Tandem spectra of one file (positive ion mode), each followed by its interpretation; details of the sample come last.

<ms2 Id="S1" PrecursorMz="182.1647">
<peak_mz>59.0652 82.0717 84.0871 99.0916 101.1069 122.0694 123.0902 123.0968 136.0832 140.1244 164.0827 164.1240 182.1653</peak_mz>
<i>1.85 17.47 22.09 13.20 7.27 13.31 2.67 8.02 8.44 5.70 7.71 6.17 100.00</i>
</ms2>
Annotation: Tentative composition C10H20N3+. A better scan would help confirm this. Retention time: 166 s.

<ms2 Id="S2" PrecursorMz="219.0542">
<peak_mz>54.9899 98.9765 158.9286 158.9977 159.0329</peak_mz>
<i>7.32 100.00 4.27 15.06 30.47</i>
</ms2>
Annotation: Reads as metal adduct ion. Confidence 0.60. Retention time: 134 s.

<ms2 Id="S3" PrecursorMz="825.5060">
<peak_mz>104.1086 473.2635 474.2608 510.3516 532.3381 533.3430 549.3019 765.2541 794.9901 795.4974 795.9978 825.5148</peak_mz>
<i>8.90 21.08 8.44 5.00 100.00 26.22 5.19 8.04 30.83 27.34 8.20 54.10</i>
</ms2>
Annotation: Mass differences fit CH2O to 795.4974. By mass alone: 104.1086 C5H14NO+. Retention time: 127 s.

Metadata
Run details: method: positive mode; material: lipid standards; run type: standard
Data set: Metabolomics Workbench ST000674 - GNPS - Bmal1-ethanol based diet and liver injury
Tags: Metabolomics Workbench, ST000674, MS analysis
Repository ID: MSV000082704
